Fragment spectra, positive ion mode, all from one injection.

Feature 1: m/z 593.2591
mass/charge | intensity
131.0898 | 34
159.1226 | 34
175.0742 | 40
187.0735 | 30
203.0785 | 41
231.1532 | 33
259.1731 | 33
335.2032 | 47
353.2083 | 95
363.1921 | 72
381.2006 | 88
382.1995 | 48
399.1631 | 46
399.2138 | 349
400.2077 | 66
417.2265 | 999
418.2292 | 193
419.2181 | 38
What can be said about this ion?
Best ion formula, uncertain: C29H38N4NaO8+. Another ion of the same compound would help confirm this. (p = 0.83). Elutes at 191 s.

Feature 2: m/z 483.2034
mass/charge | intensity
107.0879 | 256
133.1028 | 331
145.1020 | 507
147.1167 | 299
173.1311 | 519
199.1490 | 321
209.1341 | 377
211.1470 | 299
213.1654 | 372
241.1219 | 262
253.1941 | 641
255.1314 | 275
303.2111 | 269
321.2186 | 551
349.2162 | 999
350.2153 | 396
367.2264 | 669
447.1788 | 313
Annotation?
Low-mass fragments fit 147.1167 C11H15+. No confident formula. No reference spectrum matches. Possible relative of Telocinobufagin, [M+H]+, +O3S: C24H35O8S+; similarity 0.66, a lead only. Elutes at 207 s.

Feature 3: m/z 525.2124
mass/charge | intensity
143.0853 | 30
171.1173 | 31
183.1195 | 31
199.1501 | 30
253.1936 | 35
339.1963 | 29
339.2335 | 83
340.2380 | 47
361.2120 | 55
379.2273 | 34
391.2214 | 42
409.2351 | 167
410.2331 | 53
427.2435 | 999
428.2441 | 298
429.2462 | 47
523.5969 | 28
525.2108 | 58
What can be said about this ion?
Best ion formula, uncertain: C24H38NaO9S+. (p = 0.61). Elutes at 212 s.
Fragment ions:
- 409.2351 C21H38NaO4S+
- 427.2435 C24H36NaO5+ (loss of H2O4S)
- 525.2108 precursor

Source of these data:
Source given for the study: animalia
Instrument: maXis
Preparation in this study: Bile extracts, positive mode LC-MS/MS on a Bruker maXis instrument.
Material: bile
Method: positive mode LC-MS/MS, maXis
Study: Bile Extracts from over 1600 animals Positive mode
Tags: Bile Acids, Animals, Bile Salts
